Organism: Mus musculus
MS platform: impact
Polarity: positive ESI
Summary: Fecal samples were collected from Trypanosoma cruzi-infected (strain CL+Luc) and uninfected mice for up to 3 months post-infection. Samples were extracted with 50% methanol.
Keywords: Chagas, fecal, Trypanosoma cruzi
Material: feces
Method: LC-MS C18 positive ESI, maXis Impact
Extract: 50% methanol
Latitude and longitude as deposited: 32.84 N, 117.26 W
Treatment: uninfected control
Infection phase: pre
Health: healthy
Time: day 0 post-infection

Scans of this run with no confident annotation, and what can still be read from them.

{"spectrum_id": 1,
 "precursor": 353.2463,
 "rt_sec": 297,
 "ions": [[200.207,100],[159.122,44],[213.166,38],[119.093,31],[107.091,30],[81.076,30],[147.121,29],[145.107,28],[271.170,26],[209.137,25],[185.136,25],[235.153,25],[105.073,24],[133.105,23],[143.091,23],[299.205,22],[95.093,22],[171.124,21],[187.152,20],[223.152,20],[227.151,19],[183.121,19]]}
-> Tentative composition C24H33O2+. A better scan would help confirm this. Much of the strong signal is not assigned to this ion.

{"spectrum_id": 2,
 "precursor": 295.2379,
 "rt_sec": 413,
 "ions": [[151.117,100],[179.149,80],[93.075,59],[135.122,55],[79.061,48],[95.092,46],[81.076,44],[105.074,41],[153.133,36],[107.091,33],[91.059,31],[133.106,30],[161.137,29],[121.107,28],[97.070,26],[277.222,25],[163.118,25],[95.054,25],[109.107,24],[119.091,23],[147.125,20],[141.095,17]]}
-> Small ions: 147.125 C5H15N4O+.

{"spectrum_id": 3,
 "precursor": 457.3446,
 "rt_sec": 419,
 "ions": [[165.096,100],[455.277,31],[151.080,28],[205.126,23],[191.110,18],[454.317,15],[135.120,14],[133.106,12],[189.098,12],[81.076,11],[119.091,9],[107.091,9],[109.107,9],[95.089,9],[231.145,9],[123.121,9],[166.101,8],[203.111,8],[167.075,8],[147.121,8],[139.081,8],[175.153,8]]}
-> No annotation.

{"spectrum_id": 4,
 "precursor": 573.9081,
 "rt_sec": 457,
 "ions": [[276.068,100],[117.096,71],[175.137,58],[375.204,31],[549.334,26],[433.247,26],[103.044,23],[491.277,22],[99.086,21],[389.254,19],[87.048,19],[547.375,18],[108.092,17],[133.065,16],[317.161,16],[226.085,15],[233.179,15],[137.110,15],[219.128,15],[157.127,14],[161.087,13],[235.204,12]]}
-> Small ions: 137.110 C8H13N2+.

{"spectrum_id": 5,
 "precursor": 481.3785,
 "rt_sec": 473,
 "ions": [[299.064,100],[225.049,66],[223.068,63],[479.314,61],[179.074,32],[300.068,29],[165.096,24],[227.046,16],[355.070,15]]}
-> Reads as siloxane background ion. (p = 0.95)

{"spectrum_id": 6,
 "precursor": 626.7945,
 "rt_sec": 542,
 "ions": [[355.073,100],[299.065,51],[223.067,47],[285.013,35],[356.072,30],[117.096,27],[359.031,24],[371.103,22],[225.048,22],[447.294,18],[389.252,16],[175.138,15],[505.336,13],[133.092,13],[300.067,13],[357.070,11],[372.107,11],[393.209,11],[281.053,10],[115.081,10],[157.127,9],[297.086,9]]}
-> Reads as siloxane background ion. (p = 0.95)
